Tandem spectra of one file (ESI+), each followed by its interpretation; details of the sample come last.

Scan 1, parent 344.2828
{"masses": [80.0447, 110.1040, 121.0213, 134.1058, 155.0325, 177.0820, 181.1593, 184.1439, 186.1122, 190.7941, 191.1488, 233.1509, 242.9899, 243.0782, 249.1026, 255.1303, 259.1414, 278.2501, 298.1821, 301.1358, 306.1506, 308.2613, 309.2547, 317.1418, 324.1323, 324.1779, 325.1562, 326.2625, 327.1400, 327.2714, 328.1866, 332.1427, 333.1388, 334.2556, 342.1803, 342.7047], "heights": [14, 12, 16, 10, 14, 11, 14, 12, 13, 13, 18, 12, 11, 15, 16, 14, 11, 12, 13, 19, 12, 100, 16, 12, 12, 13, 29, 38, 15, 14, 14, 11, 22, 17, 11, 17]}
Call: Tentative composition C19H38NO4+. This scan alone may not settle the call. Some main peaks are unassigned, so the spectrum may be mixed. It comes off at 4.2 min.

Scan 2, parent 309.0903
{"masses": [82.9053, 95.0831, 97.0997, 108.0474, 124.0742, 141.1639, 169.1268, 172.1175, 175.0460, 176.0767, 180.0825, 201.0806, 204.0752, 205.0775, 206.0852, 207.0843, 217.0780, 232.0645, 235.0901, 245.0740, 245.2289, 255.9951, 262.1080, 263.0836, 264.0876, 281.0926, 282.0934, 282.1258, 285.1378, 286.1040, 288.1593, 289.1085, 291.1720, 306.1585, 307.2698, 309.0874], "heights": [5, 4, 6, 5, 4, 5, 5, 4, 5, 4, 5, 4, 5, 11, 22, 8, 9, 12, 8, 4, 5, 5, 5, 100, 17, 19, 12, 5, 6, 5, 5, 5, 5, 5, 5, 37], "label": ["", "", "C7H13+", "C3H10NOS+", "C7H10NO+ (loss of C7H7NO3S)", "", "", "", "", "", "", "", "", "", "", "C12H15OS+ (loss of C2H2N2O3)", "C12H13N2S+ (loss of C2H4O4)", "C9H14NO4S+ (loss of C5H3N)", "C12H15N2OS+ (loss of C2H2O3)", "C13H13N2OS+ (loss of CH2O2 + H2O)", "", "", "C14H16NO4+ (loss of HNS)", "C13H15N2O2S+ (loss of CH2O2)", "", "C13H17N2O3S+ (loss of CO)", "", "", "", "", "", "", "", "", "", "precursor"]}
Call: Tentative composition C14H17N2O4S+. (p = 0.57). It comes off at 4.0 min.

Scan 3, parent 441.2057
{"masses": [117.0332, 135.0858, 143.0989, 145.0300, 146.0321, 147.1137, 149.0630, 169.1117, 173.0624, 177.0579, 177.1714, 178.0609, 182.1239, 187.1517, 202.0851, 223.1030, 248.1283, 254.1734, 265.1567, 273.0776, 277.1966, 291.1362, 293.1775, 309.0352, 313.1648, 345.1934, 372.1807, 404.2479, 405.2651, 406.6597, 425.2321, 427.2722, 439.2013, 439.2524, 439.3167, 441.2058], "heights": [6, 4, 4, 33, 9, 4, 4, 4, 4, 100, 5, 11, 4, 4, 6, 4, 4, 3, 43, 4, 6, 7, 4, 4, 4, 4, 5, 5, 9, 4, 5, 5, 5, 5, 5, 64], "label": ["C8H5O+", "", "", "C9H5O2+", "", "", "", "", "", "", "", "", "", "", "C12H12NO2+", "", "C14H18NO3+ (loss of C10H11NO3)", "", "", "", "C21H25+ (loss of C3H4N2O6)", "", "", "", "C16H25O6+ (loss of C8H4N2)", "", "C21H26NO5+ (loss of C3H3NO)", "", "", "", "", "", "", "", "", "precursor"]}
Call: Likely Diferuloyl putrescine, COc1cc(C=CC(=O)NCCCCNC(=O)C=Cc2ccc(O)c(OC)c2)ccc1O or a close isomer (C24H28N2O6, [M+H]+). Likely class: Cinnamic acids and derivatives. (p = 0.75). It comes off at 4.0 min.
Structure candidates for C24H28N2O6 [M+H]+, most likely first: Diferuloyl putrescine, COc1cc(C=CC(=O)NCCCCNC(=O)C=Cc2ccc(O)c(OC)c2)ccc1O: 43% | COc1ccc(C=CC(=O)NCCCCNC(=O)C=Cc2ccc(OC)c(O)c2)cc1O: 8% | something else: 49%

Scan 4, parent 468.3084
{"masses": [76.0372, 110.0720, 151.1133, 156.0806, 163.1292, 173.0935, 180.1019, 183.1579, 192.0738, 202.1094, 205.0111, 214.1076, 216.1153, 224.1683, 233.0418, 249.1645, 254.1039, 262.0506, 267.1664, 269.1923, 283.0965, 303.1660, 305.1850, 306.1830, 327.1956, 337.2153, 368.8174, 378.1307, 394.2246, 411.2770, 422.2955, 428.1640, 445.1365, 454.1573, 466.1971, 468.3066], "heights": [5, 5, 5, 10, 6, 5, 33, 7, 6, 5, 5, 5, 6, 5, 7, 5, 6, 6, 5, 5, 7, 10, 8, 6, 5, 5, 7, 6, 8, 5, 7, 5, 5, 5, 12, 100], "label": ["", "C5H8N3+", "", "C11H10N+", "", "C7H13N2O3+", "C10H14NO2+", "", "", "", "", "C10H16NO4+", "", "", "", "C19H21+", "C12H16NO5+", "", "", "", "", "", "C17H25N2O3+ (loss of C7H17NO3)", "", "C21H27O3+ (loss of C3H15N3O3)", "", "", "", "C21H32NO6+ (loss of C3H10N2)", "C23H39O6+ (loss of CH3N3)", "", "", "", "", "", "precursor"]}
Call: Tentative composition C24H42N3O6+. This scan alone may not settle the call. (p = 0.68). It comes off at 4.0 min.

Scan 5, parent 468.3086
{"masses": [79.0565, 119.0909, 121.0660, 136.0402, 156.0775, 157.1079, 173.1192, 180.1037, 181.1083, 203.1458, 207.0834, 216.1261, 239.1062, 251.1390, 263.1994, 267.0445, 267.1729, 269.0800, 284.1155, 289.1841, 295.0559, 298.1372, 319.2395, 338.1104, 340.2529, 345.2440, 392.0237, 414.7289, 422.3035, 425.2079, 427.2887, 431.2999, 455.1642, 465.2191, 466.2910, 468.3101], "heights": [4, 4, 4, 7, 20, 5, 4, 17, 7, 5, 4, 4, 4, 5, 4, 4, 4, 3, 4, 5, 4, 5, 4, 4, 4, 4, 4, 4, 5, 4, 6, 5, 4, 6, 11, 100], "label": ["", "", "C8H9O+", "C7H6NO2+", "C6H10N3O2+", "", "", "C10H14NO2+", "", "", "", "", "C16H15O2+", "C13H19N2O3+", "C17H27O2+", "", "C14H23N2O3+", "", "C13H18NO6+ (loss of C11H24N2)", "", "", "C13H20N3O5+ (loss of C11H22O)", "C19H31N2O2+ (loss of C5H11NO4)", "", "", "C22H33O3+ (loss of C2H9N3O3)", "", "", "C23H40N3O4+ (loss of CH2O2)", "", "", "", "", "", "", "precursor"]}
Call: Tentative composition C24H42N3O6+. This scan alone may not settle the call. (p = 0.69). It comes off at 4.0 min.

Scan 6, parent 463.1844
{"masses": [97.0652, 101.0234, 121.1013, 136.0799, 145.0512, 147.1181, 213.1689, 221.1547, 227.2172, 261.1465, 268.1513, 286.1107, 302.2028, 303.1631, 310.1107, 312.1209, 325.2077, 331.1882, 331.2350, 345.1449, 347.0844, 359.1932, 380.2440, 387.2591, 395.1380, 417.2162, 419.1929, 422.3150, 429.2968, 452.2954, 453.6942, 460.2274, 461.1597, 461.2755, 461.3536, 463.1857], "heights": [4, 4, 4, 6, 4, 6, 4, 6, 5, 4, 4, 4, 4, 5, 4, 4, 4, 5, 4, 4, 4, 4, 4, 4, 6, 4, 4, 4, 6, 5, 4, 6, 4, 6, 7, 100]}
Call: Tentative composition C24H28N2NaO6+. Another ion of the same compound would help confirm this. It comes off at 4.0 min.

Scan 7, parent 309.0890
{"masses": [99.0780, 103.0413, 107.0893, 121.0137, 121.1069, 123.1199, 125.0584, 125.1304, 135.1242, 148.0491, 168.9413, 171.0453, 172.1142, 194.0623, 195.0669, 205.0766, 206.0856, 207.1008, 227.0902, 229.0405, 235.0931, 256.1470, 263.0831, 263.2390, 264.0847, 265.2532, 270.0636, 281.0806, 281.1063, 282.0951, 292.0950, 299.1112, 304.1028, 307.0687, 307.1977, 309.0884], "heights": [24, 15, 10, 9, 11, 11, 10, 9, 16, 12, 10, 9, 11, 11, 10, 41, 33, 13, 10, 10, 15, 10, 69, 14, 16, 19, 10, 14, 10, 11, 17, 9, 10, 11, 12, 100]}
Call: Tentative composition C17H13N2O4+. This scan alone may not settle the call. It comes off at 4.1 min.

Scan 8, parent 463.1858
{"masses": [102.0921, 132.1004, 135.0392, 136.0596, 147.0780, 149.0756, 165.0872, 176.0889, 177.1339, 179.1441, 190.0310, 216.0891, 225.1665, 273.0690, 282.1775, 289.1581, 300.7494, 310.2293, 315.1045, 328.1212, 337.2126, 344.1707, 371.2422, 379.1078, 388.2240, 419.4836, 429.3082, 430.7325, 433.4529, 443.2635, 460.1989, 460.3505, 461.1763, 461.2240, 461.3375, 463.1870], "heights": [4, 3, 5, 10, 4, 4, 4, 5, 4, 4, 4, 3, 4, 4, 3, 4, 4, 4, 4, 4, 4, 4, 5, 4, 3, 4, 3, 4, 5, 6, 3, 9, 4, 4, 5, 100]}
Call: Tentative composition C24H28N2NaO6+. Another ion of the same compound would help confirm this. It comes off at 4.0 min.

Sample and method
Organism or sample type: Mus musculus
Instrument: maXis
Preparation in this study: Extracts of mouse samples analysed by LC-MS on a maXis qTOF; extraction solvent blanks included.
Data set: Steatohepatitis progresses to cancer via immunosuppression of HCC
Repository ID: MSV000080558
